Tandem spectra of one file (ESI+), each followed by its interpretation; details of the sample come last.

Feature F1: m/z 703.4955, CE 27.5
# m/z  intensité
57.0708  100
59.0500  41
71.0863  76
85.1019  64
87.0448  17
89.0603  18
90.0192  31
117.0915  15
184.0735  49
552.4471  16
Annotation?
Fragments with one fitting formula: 117.0915 C6H13O2+, 89.0603 C4H9O2+. Often a marker: 89.0603 (polyethylene glycol unit); isomers are possible.

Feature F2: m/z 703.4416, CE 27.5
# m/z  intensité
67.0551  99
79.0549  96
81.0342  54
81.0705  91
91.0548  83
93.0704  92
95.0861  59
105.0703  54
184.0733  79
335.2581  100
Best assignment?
Fragments with one fitting formula: 105.0703 C8H9+, 95.0861 C7H11+, 93.0704 C7H9+, 91.0548 C7H7+. Often a marker: 91.0548 (benzyl or tropylium); isomers are possible.

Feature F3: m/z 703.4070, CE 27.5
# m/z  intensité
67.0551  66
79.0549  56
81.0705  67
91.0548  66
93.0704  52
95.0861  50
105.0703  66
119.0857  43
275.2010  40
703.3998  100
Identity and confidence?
Fragments with one fitting formula: 119.0857 C9H11+, 105.0703 C8H9+, 95.0861 C7H11+, 93.0704 C7H9+, 91.0548 C7H7+. Often a marker: 91.0548 (benzyl or tropylium); isomers are possible.

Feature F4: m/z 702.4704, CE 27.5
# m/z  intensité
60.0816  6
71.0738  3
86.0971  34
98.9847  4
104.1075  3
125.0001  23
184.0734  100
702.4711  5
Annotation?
Tentative composition C37H69NO9P+.
Fragment ions: 60.0816 C3H10N+; 86.0971 C5H12N+; 98.9847 H4O4P+; 125.0001 C2H6O4P+; 184.0734 C5H15NO4P+; 702.4711 C37H69NO9P+ (precursor)

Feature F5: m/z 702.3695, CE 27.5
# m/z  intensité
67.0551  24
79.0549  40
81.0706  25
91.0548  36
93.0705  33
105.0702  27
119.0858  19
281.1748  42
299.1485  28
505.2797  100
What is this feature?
Tentatively the lipid MGDG 25:6;O4 (C34H52O14, [M+NH4]+).
Fragment ions: 67.0551 C5H7+; 79.0549 C6H7+; 81.0706 C6H9+; 91.0548 C7H7+; 93.0705 C7H9+; 105.0702 C8H9+; 119.0858 C9H11+; 281.1748 C16H25O4+; 299.1485 C15H23O6+; 505.2797 C28H41O8+

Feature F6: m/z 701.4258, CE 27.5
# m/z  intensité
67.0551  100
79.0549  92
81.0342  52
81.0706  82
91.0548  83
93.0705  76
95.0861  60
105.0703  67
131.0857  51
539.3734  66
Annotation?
Tentative composition C40H61O10+.
Fragment ions: 67.0551 C5H7+; 79.0549 C6H7+; 81.0342 C5H5O+; 81.0706 C6H9+; 91.0548 C7H7+; 93.0705 C7H9+; 95.0861 C7H11+; 105.0703 C8H9+; 131.0857 C10H11+; 539.3734 C34H51O5+

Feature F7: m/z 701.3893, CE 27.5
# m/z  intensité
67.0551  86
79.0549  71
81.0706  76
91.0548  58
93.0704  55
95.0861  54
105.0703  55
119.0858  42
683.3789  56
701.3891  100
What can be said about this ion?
Neutral losses: H2O to 683.3789. Fragments with one fitting formula: 119.0858 C9H11+, 105.0703 C8H9+, 95.0861 C7H11+, 93.0704 C7H9+, 91.0548 C7H7+. Often a marker: 91.0548 (benzyl or tropylium); isomers are possible.

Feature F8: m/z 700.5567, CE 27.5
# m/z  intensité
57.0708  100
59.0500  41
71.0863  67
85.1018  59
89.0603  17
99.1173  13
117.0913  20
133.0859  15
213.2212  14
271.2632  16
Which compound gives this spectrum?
Ion C36H78NO11+, likely [M+NH4]+ of C36H74O11; structure open.
Possible structures for C36H74O11 [M+NH4]+ (probability): CCCCCCCCCCCCOCC(C)OCC(C)OCC(C)OCC(C)OCCOCCOCCOCCOCCOCCO 0.30; none of these 0.70
Fragment ions: 57.0708 C4H9+; 59.0500 C3H7O+; 71.0863 C5H11+; 85.1018 C6H13+; 89.0603 C4H9O2+; 99.1173 C7H15+; 117.0913 C6H13O2+; 133.0859 C6H13O3+; 213.2212 C14H29O+; 271.2632 C17H35O2+

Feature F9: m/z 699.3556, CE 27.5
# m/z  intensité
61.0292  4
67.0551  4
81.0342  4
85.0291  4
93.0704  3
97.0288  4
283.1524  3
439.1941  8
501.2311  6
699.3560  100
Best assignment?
Tentative composition C33H56NaO14+.
Fragment ions: 61.0292 C2H5O2+; 67.0551 C5H7+; 81.0342 C5H5O+; 85.0291 C4H5O2+; 93.0704 C7H9+; 97.0288 C5H5O2+; 283.1524 C13H24NaO5+; 439.1941 C20H32NaO9+; 501.2311 C22H38NaO11+; 699.3560 C33H56NaO14+ (precursor)

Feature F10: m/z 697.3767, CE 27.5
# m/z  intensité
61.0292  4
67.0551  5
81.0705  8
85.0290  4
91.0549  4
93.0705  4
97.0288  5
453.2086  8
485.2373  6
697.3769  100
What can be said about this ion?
Tentative composition C34H58NaO13+.
Fragment ions: 61.0292 C2H5O2+; 67.0551 C5H7+; 81.0705 C6H9+; 85.0290 C4H5O2+; 91.0549 C7H7+; 93.0705 C7H9+; 97.0288 C5H5O2+; 485.2373 C22H38NaO10+; 697.3769 C34H58NaO13+ (precursor)

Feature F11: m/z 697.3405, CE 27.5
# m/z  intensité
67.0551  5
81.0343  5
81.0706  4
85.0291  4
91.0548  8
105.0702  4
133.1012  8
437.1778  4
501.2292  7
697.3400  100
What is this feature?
Fragments with one fitting formula: 133.1012 C10H13+, 105.0702 C8H9+, 91.0548 C7H7+. Often a marker: 91.0548 (benzyl or tropylium); isomers are possible.

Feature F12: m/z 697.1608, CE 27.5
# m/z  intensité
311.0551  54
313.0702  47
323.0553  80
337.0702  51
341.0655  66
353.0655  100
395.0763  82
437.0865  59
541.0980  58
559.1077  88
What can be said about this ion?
Tentative composition C30H33O19+.
Possible structures for C30H32O19 [M+H]+ (probability): O=C(O)CC(=O)OCC1OC(c2c(O)c(C3OC(CO)C(O)C(O)C3O)c3oc(-c4ccc(O)c(O)c4)cc(=O)c3c2O)C(O)C(O)C1O 0.14; O=C(O)CC(=O)OC1C(CO)OC(c2c(O)c(C3OC(CO)C(O)C(O)C3O)c(O)c3c(=O)cc(-c4ccc(O)c(O)c4)oc23)C(O)C1O 0.05; none of these 0.81
Fragment ions: 311.0551 C17H11O6+; 313.0702 C17H13O6+; 323.0553 C18H11O6+; 337.0702 C19H13O6+; 341.0655 C18H13O7+; 353.0655 C19H13O7+; 395.0763 C21H15O8+; 437.0865 C23H17O9+; 559.1077 C26H23O14+

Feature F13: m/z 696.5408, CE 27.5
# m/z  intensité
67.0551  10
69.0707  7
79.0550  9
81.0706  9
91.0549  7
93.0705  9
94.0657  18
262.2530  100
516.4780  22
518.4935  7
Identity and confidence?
Tentatively the lipid HexCer 34:3;O2 (C40H73NO8, [M+H]+).
Fragment ions: 67.0551 C5H7+; 69.0707 C5H9+; 79.0550 C6H7+; 81.0706 C6H9+; 91.0549 C7H7+; 93.0705 C7H9+; 94.0657 C6H8N+; 262.2530 C18H32N+; 516.4780 C34H62NO2+; 518.4935 C34H64NO2+

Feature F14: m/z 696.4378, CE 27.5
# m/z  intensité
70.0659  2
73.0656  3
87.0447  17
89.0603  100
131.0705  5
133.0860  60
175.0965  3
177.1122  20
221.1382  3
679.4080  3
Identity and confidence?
[M+NH4]+ of C30H62O16, probably HO-PEG15-OH, OCCOCCOCCOCCOCCOCCOCCOCCOCCOCCOCCOCCOCCOCCOCCO.
Possible structures for C30H62O16 [M+NH4]+ (probability): HO-PEG15-OH, OCCOCCOCCOCCOCCOCCOCCOCCOCCOCCOCCOCCOCCOCCOCCO 0.89; none of these 0.11
Fragment ions: 87.0447 C4H7O2+; 89.0603 C4H9O2+ (piece *CCOCCO); 131.0705 C6H11O3+; 133.0860 C6H13O3+ (piece *CCOCCOCCO); 177.1122 C8H17O4+ (piece *CCOCCOCCOCCO)

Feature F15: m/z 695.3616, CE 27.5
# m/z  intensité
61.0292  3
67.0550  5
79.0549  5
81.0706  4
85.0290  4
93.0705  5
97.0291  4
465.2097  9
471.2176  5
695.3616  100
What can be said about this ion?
Fragments with one fitting formula: 85.0290 C4H5O2+.

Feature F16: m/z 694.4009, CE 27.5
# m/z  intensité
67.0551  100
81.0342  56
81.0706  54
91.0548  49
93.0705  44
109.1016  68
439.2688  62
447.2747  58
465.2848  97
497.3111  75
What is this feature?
Tentatively the lipid MGDG 24:3;O4 (C33H56O14, [M+NH4]+).
Fragment ions: 67.0551 C5H7+; 81.0342 C5H5O+; 81.0706 C6H9+; 91.0548 C7H7+; 93.0705 C7H9+; 109.1016 C8H13+; 439.2688 C24H39O7+; 497.3111 C27H45O8+

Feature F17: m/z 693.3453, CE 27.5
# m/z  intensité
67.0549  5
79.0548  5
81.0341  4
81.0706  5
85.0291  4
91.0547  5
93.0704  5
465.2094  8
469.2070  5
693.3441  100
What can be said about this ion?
Fragments with one fitting formula: 93.0704 C7H9+, 91.0547 C7H7+. Often a marker: 91.0547 (benzyl or tropylium); isomers are possible.

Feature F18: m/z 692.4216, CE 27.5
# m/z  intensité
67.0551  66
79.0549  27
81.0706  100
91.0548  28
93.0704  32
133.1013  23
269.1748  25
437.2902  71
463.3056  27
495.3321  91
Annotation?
Tentative composition C34H62NO13+.
Fragment ions: 67.0551 C5H7+; 79.0549 C6H7+; 81.0706 C6H9+; 91.0548 C7H7+; 93.0704 C7H9+; 133.1013 C10H13+; 269.1748 C15H25O4+; 437.2902 C25H41O6+; 495.3321 C28H47O7+

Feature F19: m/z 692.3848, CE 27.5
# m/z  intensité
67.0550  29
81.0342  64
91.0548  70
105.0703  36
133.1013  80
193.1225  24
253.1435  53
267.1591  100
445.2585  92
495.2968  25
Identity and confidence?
Likely the lipid MGDG 24:4;O4 (C33H54O14, [M+NH4]+).
Fragment ions: 67.0550 C5H7+; 81.0342 C5H5O+; 91.0548 C7H7+; 105.0703 C8H9+; 133.1013 C10H13+; 193.1225 C12H17O2+; 253.1435 C14H21O4+; 267.1591 C15H23O4+; 495.2968 C27H43O8+

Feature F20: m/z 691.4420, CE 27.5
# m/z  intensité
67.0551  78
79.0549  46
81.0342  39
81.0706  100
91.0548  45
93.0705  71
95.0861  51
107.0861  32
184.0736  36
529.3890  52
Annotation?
Neutral losses: C6H10O5 to 529.3890. Fragments with one fitting formula: 107.0861 C8H11+, 95.0861 C7H11+, 93.0705 C7H9+, 91.0548 C7H7+. Often a marker: 91.0548 (benzyl or tropylium); isomers are possible.

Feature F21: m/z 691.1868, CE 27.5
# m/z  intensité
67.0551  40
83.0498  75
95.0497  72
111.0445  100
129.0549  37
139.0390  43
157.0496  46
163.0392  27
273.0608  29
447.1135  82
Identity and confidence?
Tentative composition C32H35O17+.
Fragment ions: 67.0551 C5H7+; 83.0498 C5H7O+; 95.0497 C6H7O+; 111.0445 C6H7O2+; 129.0549 C6H9O3+; 139.0390 C7H7O3+; 157.0496 C7H9O4+; 163.0392 C9H7O3+; 273.0608 C11H13O8+; 447.1135 C18H23O13+

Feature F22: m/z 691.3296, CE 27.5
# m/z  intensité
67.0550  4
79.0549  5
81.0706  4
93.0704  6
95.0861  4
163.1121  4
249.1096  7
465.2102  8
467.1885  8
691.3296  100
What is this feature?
Fragments with one fitting formula: 163.1121 C11H15O+, 95.0861 C7H11+, 93.0704 C7H9+.

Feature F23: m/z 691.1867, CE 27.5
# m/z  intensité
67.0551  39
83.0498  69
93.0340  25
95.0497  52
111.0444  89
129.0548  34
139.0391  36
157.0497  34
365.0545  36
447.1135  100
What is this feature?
Tentative composition C32H35O17+.
Fragment ions: 67.0551 C5H7+; 83.0498 C5H7O+; 93.0340 C6H5O+; 95.0497 C6H7O+; 111.0444 C6H7O2+; 129.0548 C6H9O3+; 139.0391 C7H7O3+; 157.0497 C7H9O4+; 447.1135 C18H23O13+

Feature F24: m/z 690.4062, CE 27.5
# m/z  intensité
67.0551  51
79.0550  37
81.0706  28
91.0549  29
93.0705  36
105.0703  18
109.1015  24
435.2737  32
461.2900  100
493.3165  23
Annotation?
Ion C34H60NO13+, likely [M+NH4]+ of C34H56O13; structure open.
Fragment ions: 67.0551 C5H7+; 79.0550 C6H7+; 81.0706 C6H9+; 91.0549 C7H7+; 93.0705 C7H9+; 105.0703 C8H9+; 109.1015 C8H13+; 435.2737 C25H39O6+; 493.3165 C28H45O7+

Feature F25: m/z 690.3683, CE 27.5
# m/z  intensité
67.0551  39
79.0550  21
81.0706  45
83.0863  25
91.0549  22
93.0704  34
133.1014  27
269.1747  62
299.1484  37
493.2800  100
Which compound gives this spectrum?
Fragments with one fitting formula: 133.1014 C10H13+, 93.0704 C7H9+.

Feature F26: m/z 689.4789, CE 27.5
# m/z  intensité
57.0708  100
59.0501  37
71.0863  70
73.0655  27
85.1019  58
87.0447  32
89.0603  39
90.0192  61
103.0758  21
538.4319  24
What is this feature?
Fragments with one fitting formula: 103.0758 C5H11O2+.

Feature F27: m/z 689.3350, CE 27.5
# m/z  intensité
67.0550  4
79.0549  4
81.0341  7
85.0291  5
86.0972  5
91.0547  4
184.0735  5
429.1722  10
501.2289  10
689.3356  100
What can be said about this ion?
Fragments with one fitting formula: 91.0547 C7H7+. Often a marker: 91.0547 (benzyl or tropylium); isomers are possible.

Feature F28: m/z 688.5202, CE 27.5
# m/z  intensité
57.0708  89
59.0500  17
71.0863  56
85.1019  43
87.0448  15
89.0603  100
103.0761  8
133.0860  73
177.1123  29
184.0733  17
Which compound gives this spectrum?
[M+NH4]+ of C34H70O12; a weak lead is CCCCCCCCCCCCOCCOCCOCCOCCOCCOCCOCCOCCOCCOCCOCCO or something close to it. Likely class: Organooxygen compounds.
Possible structures for C34H70O12 [M+NH4]+ (probability): CCCCCCCCCCCCOCCOCCOCCOCCOCCOCCOCCOCCOCCOCCOCCO 0.55; none of these 0.45
Fragment ions: 57.0708 C4H9+; 59.0500 C3H7O+; 71.0863 C5H11+; 85.1019 C6H13+; 87.0448 C4H7O2+; 89.0603 C4H9O2+; 103.0761 C5H11O2+; 133.0860 C6H13O3+; 177.1123 C8H17O4+; 184.0733 C9H12O4+•

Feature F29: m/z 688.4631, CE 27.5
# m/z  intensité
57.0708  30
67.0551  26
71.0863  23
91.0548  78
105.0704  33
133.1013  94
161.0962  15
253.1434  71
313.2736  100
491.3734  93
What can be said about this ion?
Tentative composition C36H66NO11+.
Fragment ions: 57.0708 C4H9+; 67.0551 C5H7+; 71.0863 C5H11+; 91.0548 C7H7+; 105.0704 C8H9+; 133.1013 C10H13+; 161.0962 C11H13O+; 253.1434 C14H21O4+; 313.2736 C19H37O3+; 491.3734 C30H51O5+

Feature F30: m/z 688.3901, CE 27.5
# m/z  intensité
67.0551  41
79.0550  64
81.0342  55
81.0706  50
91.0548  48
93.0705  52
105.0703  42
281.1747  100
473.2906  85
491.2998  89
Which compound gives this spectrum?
Ion C34H58NO13+, likely [M+NH4]+ of C34H54O13; structure open.
Fragment ions: 67.0551 C5H7+; 79.0550 C6H7+; 81.0342 C5H5O+; 81.0706 C6H9+; 91.0548 C7H7+; 93.0705 C7H9+; 105.0703 C8H9+; 281.1747 C16H25O4+; 491.2998 C28H43O7+

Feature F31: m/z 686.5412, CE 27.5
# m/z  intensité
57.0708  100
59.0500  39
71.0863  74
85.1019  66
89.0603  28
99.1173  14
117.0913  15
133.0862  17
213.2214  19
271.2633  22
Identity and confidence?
Ion C35H76NO11+, likely [M+NH4]+ of C35H72O11; structure open. Likely class: Organooxygen compounds.
Possible structures for C35H72O11 [M+NH4]+ (probability): CCCCCCCCCCOCC(C)OCC(C)OCC(C)OCC(C)OCC(C)OCCOCCOCCOCCOCCO (in silico) 0.20; none of these 0.80
Fragment ions: 57.0708 C4H9+; 59.0500 C3H7O+; 71.0863 C5H11+; 85.1019 C6H13+; 89.0603 C4H9O2+; 99.1173 C7H15+; 117.0913 C6H13O2+; 133.0862 C6H13O3+; 213.2214 C14H29O+; 271.2633 C17H35O2+

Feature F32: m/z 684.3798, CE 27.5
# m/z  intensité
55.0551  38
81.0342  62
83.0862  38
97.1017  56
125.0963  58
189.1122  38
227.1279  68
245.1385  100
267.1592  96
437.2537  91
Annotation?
Fragments with one fitting formula: 125.0963 C8H13O+, 97.1017 C7H13+.

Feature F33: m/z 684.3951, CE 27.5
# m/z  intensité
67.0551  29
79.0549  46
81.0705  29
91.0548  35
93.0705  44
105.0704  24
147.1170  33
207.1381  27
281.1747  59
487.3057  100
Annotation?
Ion C35H58NO12+, likely [M+NH4]+ of C35H54O12; structure open.
Fragment ions: 67.0551 C5H7+; 79.0549 C6H7+; 81.0705 C6H9+; 91.0548 C7H7+; 93.0705 C7H9+; 105.0704 C8H9+; 147.1170 C11H15+; 207.1381 C13H19O2+; 281.1747 C16H25O4+; 487.3057 C29H43O6+

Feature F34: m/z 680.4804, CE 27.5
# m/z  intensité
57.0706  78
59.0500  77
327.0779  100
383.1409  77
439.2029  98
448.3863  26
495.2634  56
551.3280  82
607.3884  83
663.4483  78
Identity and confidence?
Tentative composition C42H67NO4P+. The call may need more than this one scan.
Possible structures for C42H63O4P [M+NH4]+ (probability): Tris(2,4-di-tert-butylphenyl)phosphate, CC(C)(C)c1ccc(OP(=O)(Oc2ccc(C(C)(C)C)cc2C(C)(C)C)Oc2ccc(C(C)(C)C)cc2C(C)(C)C)c(C(C)(C)C)c1 0.43; none of these 0.57
Fragment ions: 57.0706 C4H9+; 59.0500 C3H7O+; 327.0779 C18H16O4P+; 383.1409 C22H24O4P+; 439.2029 C26H32O4P+; 551.3280 C34H48O4P+

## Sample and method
Study organism: Tamarindus indica
Acquired on: Q Exactive
Dataset: Reference metabolome of Tamarindus indica, several tissues, redundant spectra removed
